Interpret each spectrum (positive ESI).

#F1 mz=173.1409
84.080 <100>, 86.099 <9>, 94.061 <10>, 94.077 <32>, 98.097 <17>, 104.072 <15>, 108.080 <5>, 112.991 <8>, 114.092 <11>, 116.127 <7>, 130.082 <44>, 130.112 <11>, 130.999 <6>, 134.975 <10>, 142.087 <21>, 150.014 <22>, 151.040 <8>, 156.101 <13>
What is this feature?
Fragments with one fitting formula: 84.080 C5H10N+. Commonly read as 84.080 (lysine or pipecolate immonium), though other structures fit. It comes off at 2.5 min.

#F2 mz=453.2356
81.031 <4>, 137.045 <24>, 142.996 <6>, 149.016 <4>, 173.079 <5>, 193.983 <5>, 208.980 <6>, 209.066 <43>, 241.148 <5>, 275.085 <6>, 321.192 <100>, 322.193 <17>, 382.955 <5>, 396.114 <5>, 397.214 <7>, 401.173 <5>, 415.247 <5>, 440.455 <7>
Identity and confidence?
Ion C21H33N4O7+, likely [M+H]+ of C21H32N4O7; structure open. It comes off at 2.9 min.
Peaks:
- 321.192 = C16H25N4O3+ loss of C5H8O4
Possible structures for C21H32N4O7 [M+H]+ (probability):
- CCCCCCCCOC(=O)CCn1cnc2c(ncn2C2OC(CO)C(O)C2O)c1=O (in silico): 21%
- something else: 79%

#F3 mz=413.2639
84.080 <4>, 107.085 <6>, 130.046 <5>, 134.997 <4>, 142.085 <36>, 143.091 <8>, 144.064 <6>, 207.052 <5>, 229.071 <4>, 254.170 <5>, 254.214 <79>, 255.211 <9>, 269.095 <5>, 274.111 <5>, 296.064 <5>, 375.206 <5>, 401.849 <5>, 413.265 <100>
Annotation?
Fragments with one fitting formula: 107.085 C8H11+, 84.080 C5H10N+. It comes off at 2.7 min.

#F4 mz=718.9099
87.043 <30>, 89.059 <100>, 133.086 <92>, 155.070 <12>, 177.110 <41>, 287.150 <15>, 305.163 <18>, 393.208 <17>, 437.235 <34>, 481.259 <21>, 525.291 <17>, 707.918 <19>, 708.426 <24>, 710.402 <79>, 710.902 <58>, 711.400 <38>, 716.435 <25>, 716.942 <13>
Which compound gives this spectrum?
Fragments with one fitting formula: 155.070 C8H11O3+, 133.086 C6H13O3+. Commonly read as 133.086 (polyethylene glycol unit), though other structures fit. It comes off at 2.4 min.

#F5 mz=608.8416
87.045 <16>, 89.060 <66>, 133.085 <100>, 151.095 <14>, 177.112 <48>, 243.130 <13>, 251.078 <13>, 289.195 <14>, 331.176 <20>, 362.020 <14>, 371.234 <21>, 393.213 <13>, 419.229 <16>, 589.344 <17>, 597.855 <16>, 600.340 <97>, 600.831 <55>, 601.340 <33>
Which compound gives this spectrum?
Fragments with one fitting formula: 89.060 C4H9O2+. Commonly read as 89.060 (polyethylene glycol unit), though other structures fit. It comes off at 2.4 min.

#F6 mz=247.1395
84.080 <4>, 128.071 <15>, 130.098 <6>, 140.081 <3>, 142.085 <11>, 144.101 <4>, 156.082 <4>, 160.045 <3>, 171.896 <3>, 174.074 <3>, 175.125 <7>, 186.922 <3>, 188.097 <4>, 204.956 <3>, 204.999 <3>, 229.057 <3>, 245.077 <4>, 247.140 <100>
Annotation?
Composition C9H19N4O4+; not identified further. This scan alone may not settle the call. It comes off at 2.5 min.

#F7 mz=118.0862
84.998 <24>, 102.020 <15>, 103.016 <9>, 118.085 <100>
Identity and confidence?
Ion formula probably C5H12NO2+. It comes off at 2.6 min.

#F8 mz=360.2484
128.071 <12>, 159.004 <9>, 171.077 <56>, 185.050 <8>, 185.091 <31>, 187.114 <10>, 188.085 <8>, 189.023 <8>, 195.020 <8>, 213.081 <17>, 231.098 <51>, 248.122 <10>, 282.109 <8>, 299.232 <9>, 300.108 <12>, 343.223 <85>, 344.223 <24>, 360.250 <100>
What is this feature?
Ion formula probably C17H34N3O5+. This scan alone may not settle the call. It comes off at 2.6 min.

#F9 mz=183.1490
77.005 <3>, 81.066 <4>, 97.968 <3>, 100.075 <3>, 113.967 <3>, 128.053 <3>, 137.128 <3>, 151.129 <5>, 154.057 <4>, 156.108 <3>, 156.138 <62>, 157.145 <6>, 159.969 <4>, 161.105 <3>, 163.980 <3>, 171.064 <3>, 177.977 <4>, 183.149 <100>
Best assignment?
Ion C10H19N2O+, likely [M+H]+ of C10H18N2O; structure open. This scan alone may not settle the call. It comes off at 2.6 min.
Peaks:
- 183.149 = C10H19N2O+ (precursor)
- 156.138 = C9H18NO+ loss of HCN
- 100.075 = C5H10NO+ loss of C5H9N

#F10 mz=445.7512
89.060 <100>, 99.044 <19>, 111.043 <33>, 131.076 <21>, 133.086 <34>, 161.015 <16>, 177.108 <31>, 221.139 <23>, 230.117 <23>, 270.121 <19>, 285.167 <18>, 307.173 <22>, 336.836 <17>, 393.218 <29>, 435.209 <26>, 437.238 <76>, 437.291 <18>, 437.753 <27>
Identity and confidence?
Fragments with one fitting formula: 133.086 C6H13O3+, 99.044 C5H7O2+. Commonly read as 133.086 (polyethylene glycol unit), though other structures fit. It comes off at 2.3 min.

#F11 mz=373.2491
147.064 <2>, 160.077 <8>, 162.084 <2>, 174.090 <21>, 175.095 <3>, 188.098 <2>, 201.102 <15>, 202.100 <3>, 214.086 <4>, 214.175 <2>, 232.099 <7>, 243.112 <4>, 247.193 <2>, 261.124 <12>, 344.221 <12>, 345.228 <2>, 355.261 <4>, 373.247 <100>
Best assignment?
Ion formula probably C22H33N2O3+. This scan alone may not settle the call. It comes off at 3.0 min.
Peaks:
- 373.247 = C22H33N2O3+ (precursor)
- 344.221 = C21H30NO3+ loss of CH3N
- 243.112 = C14H15N2O2+ loss of C8H18O
- 214.086 = C13H12NO2+ loss of C9H21NO
- 201.102 = C12H13N2O+ loss of C10H20O2
- 174.090 = C11H12NO+ loss of C11H21NO2

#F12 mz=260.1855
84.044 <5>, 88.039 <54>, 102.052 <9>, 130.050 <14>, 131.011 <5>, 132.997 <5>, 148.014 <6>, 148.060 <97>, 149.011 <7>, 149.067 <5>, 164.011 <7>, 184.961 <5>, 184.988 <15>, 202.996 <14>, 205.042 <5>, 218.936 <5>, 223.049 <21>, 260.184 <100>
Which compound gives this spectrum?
Ion formula probably C13H26NO4+. This scan alone may not settle the call. It comes off at 2.7 min.
Peaks:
- 260.184 = C13H26NO4+ (precursor)
- 148.060 = C5H10NO4+ loss of C8H16
- 130.050 = C5H8NO3+ loss of C8H18O
- 88.039 = C3H6NO2+ loss of C10H20O2
- 84.044 = C4H6NO+ loss of C9H20O3

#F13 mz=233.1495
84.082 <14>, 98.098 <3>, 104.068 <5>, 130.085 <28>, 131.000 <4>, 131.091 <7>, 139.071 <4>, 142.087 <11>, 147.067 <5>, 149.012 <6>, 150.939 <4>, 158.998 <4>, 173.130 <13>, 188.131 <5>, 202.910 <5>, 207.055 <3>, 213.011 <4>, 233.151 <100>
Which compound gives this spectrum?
Precursor loses C3H9NO2 to 142.087. It comes off at 2.5 min.

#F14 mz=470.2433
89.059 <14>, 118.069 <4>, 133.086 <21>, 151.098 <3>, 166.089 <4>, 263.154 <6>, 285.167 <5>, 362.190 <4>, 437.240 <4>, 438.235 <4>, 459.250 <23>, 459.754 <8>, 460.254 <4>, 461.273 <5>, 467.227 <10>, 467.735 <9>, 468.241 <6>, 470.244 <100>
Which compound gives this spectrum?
Fragments with one fitting formula: 151.098 C7H11N4+, 89.059 C4H9O2+. Commonly read as 89.059 (polyethylene glycol unit), though other structures fit. It comes off at 2.4 min.

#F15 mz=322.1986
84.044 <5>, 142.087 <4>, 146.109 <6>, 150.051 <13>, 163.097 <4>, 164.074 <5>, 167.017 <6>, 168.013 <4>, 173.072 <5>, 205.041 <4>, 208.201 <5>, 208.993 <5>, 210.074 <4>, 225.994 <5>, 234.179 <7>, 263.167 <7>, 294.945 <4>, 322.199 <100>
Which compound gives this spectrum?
Ion formula probably C16H29NNaO4+. Another ion of the same compound would help confirm this. It comes off at 2.8 min.

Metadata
Source: Mus musculus
Mass spectrometer: maXis
Health: autism spectrum disorder model
Dataset: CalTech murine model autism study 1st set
